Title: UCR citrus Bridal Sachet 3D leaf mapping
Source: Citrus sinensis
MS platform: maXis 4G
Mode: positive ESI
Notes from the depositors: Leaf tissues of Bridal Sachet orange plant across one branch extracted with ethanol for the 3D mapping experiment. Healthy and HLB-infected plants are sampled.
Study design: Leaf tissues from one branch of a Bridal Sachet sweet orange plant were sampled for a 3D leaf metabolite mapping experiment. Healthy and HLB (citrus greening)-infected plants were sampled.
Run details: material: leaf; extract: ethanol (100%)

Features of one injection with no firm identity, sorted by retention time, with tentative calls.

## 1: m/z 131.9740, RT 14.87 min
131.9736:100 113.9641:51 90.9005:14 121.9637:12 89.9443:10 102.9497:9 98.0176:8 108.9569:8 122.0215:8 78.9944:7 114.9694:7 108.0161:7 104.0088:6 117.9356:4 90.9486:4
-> Likely iron adduct ion: FeC2H6NO2+. A better scan would help confirm this. Estimated probability 0.94.

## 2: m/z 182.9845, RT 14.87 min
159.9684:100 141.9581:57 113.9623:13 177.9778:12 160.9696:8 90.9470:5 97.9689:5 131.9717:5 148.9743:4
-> Likely inorganic or metal-containing ion. Estimated probability 0.80.

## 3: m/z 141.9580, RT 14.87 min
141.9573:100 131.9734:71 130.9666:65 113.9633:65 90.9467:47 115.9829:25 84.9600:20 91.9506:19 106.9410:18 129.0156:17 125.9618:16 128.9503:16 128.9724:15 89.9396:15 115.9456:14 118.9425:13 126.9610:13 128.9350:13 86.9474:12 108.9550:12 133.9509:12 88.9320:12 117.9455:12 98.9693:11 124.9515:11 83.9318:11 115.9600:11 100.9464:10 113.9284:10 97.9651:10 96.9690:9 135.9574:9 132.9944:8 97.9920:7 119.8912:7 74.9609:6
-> Likely inorganic or metal-containing ion. A better scan would help confirm this. Estimated probability 0.78.

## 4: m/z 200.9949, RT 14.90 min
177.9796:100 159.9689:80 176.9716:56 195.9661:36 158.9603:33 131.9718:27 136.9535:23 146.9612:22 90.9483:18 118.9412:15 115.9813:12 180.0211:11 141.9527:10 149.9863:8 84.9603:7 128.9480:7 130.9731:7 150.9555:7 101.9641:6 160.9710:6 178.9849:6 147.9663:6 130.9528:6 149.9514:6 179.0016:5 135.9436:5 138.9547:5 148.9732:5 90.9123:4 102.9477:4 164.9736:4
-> Likely inorganic or metal-containing ion. Estimated probability 0.80.

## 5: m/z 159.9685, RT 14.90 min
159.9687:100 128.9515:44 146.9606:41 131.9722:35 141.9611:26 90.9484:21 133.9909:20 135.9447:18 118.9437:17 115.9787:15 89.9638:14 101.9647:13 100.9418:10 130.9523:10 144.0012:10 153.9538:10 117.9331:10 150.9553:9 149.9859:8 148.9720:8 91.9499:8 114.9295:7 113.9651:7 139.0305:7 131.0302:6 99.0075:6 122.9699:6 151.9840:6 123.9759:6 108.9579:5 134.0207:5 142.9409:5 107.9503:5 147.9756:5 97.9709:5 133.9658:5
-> Likely inorganic or metal-containing ion. Estimated probability 0.80.

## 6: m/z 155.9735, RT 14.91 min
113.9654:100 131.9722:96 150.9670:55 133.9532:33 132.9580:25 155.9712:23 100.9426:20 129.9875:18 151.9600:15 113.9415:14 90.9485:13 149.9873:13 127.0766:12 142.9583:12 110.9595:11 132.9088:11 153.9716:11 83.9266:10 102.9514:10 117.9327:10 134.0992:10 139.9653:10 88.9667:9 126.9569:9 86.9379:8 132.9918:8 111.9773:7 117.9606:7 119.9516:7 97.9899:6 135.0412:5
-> Likely iron adduct ion: FeC4H6NO2+. A better scan would help confirm this. Estimated probability 0.95.

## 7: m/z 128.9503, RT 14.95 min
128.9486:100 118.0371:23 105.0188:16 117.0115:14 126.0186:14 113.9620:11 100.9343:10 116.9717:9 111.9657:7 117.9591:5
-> Tentative composition C2H3Cl2O2+.

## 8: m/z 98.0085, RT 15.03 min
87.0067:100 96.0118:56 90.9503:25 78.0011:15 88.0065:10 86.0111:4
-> Mass differences fit HF to 78.0011.
